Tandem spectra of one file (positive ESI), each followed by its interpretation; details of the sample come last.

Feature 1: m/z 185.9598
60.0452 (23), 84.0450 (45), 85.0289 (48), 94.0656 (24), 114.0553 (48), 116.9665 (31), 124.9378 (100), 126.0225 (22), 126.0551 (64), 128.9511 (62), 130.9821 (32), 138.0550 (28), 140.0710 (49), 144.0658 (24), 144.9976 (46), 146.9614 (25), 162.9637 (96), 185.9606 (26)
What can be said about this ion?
Reads as inorganic or metal-containing ion. This scan alone may not settle the call. Retention time: 0.4 min.

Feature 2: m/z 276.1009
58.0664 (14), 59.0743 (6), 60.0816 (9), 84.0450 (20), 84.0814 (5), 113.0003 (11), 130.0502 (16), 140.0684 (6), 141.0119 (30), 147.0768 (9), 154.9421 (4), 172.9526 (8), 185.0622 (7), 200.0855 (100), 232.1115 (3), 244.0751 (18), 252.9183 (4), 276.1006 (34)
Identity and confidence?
Mass differences fit CH4O to 244.0751. Ranked ion formulas (unconfirmed): C10H18N3O4S+, score 0.56. If right, neutral C10H17N3O4S, [M+H]+. If C10H18N3O4S+: fragments: 244.0751 C9H14N3O3S+, 200.0855 C8H14N3OS+, 147.0768 C5H11N2O3+, 141.0119 C5H5N2OS+, 130.0502 C5H8NO3+, 84.0814 C5H10N+, 84.0450 C4H6NO+, 60.0816 C3H10N+. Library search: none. Retention time: 0.4 min.

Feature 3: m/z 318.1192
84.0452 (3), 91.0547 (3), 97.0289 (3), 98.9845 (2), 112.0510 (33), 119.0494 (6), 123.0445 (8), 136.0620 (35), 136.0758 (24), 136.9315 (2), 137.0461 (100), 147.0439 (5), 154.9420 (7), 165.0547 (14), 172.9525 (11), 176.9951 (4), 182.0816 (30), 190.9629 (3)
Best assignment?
Fragments with one fitting formula: 123.0445 C7H7O2+, 112.0510 C4H6N3O+. Ranked ion formulas (unconfirmed): C14H16N5O4+, score 0.32. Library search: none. Retention time: 0.4 min.

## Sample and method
MS platform: Q Exactive Plus
Preparation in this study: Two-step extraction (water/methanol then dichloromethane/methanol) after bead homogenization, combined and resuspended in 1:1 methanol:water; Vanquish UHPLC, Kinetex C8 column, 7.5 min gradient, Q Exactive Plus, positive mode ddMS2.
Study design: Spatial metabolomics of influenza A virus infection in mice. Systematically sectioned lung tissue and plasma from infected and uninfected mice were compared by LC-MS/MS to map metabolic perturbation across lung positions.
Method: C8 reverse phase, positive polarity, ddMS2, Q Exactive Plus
Run type: pooled QC
Dataset: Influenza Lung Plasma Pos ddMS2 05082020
